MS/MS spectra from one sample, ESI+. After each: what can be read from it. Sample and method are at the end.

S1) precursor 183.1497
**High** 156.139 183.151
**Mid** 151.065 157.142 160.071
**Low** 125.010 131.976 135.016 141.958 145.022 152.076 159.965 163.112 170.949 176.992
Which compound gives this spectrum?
Precursor loses HCN to 156.139. Candidate ion formulas, none certain: C10H19N2O+ (23% of fragment height). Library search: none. Eluted at 2.6 min.

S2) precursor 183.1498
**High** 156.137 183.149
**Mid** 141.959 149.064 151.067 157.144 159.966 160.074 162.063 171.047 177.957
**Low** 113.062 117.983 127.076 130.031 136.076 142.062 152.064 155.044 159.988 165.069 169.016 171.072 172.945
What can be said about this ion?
Ion C10H19N2O+, likely [M+H]+ of C10H18N2O; structure open. This scan alone may not settle the call. Eluted at 2.7 min.

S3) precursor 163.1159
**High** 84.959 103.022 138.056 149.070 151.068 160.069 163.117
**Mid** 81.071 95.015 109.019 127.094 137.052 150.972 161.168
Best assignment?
Precursor loses 2 H2O to 127.094. No formula scored well. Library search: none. Eluted at 2.7 min.

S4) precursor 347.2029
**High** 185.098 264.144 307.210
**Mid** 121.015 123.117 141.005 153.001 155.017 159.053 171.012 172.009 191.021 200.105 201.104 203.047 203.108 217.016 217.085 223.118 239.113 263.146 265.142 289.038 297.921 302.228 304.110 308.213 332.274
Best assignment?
Fragments with one fitting formula: 123.117 C9H15+. No formula scored well. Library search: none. Eluted at 2.8 min.

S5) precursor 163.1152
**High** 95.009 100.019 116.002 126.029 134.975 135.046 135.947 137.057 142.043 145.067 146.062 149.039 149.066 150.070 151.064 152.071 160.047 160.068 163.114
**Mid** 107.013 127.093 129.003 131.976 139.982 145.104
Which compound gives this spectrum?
Precursor loses H2O to 145.104, 2 H2O to 127.093. No formula scored well. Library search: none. Eluted at 2.9 min.

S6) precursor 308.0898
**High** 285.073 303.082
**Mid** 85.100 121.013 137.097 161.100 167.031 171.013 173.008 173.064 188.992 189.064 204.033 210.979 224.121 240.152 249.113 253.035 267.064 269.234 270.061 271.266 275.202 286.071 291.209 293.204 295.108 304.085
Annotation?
Fragments with one fitting formula: 137.097 C9H13O+, 85.100 C6H13+. No formula scored well. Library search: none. Eluted at 2.9 min.

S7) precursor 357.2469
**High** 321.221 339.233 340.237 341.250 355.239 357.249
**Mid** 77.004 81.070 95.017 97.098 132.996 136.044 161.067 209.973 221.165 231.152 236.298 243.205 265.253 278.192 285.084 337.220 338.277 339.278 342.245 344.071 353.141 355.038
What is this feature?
Fragments with one fitting formula: 81.070 C6H9+. No formula scored well. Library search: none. Eluted at 2.9 min.

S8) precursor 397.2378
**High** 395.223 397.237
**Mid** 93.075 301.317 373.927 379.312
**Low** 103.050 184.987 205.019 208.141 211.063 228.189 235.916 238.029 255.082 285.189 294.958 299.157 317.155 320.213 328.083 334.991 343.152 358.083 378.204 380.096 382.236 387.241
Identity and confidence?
Best ion formula, uncertain: C25H33O4+. This spectrum alone may not be enough to confirm it. Eluted at 3.0 min.

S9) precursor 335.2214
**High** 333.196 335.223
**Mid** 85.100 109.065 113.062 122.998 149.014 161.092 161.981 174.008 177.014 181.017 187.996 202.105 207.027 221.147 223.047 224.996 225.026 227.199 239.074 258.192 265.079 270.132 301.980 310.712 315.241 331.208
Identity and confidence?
Composition C20H31O4+; not identified further. This scan alone may not settle the call. Much of the strong signal is not assigned to this ion. Eluted at 3.0 min.

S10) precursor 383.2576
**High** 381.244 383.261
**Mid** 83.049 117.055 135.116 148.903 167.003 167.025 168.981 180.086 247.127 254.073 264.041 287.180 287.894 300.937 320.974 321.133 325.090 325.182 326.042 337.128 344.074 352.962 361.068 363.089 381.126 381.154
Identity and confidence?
Candidate ion formulas, none certain: C25H35O3+ (32% of fragment height). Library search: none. Eluted at 3.0 min.

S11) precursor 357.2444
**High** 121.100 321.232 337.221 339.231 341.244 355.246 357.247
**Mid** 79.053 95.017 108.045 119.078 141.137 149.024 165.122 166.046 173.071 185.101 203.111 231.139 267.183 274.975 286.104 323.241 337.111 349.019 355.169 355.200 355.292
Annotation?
Fragments with one fitting formula: 165.122 C6H17N2O3+, 108.045 C6H6NO+. No formula scored well. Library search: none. Eluted at 3.1 min.

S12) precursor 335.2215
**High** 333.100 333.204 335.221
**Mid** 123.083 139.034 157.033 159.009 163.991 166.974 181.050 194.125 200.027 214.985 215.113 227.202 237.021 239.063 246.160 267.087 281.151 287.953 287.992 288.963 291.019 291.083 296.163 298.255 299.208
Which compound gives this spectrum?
Best ion formula, uncertain: C20H31O4+. Eluted at 3.1 min.

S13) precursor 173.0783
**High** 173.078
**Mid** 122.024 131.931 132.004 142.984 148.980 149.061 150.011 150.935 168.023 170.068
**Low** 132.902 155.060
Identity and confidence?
Best ion formula, uncertain: C6H14NaO4+. This spectrum alone may not be enough to confirm it. Eluted at 3.1 min.

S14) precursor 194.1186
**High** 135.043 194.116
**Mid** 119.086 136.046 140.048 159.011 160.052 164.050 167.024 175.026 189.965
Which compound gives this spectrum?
Precursor loses C2H5NO2 to 119.086. Composition C11H16NO2+; not identified further. This scan alone may not settle the call. Eluted at 3.2 min.

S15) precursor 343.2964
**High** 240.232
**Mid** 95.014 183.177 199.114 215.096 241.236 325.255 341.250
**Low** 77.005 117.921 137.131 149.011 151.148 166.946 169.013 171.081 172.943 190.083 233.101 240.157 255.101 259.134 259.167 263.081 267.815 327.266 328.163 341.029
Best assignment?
Best ion formula, uncertain: C19H39N2O3+. Eluted at 3.2 min.

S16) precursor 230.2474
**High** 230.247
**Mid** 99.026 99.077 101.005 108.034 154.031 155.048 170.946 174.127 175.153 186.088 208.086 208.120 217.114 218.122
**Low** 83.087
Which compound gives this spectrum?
Best ion formula, uncertain: C14H32NO+. Eluted at 3.2 min.

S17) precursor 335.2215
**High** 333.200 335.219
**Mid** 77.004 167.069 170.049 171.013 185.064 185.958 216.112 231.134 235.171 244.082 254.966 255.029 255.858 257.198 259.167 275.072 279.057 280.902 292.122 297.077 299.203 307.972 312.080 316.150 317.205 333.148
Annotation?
Composition C20H31O4+; not identified further. This scan alone may not settle the call. Much of the strong signal is not assigned to this ion. Eluted at 3.2 min.

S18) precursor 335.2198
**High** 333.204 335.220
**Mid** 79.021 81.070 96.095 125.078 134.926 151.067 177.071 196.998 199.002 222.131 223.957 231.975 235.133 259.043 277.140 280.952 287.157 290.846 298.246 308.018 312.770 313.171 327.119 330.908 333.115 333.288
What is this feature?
Best ion formula, uncertain: C20H31O4+. This scan alone may not settle the call. Eluted at 3.2 min.

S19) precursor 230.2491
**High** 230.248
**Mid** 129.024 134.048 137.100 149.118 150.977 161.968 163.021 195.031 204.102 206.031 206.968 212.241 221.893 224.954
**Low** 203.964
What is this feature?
Best ion formula, uncertain: C14H32NO+. This scan alone may not settle the call. Eluted at 3.2 min.

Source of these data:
Instrument: maXis
Run type: blank
Dataset: CalTech murine model autism study
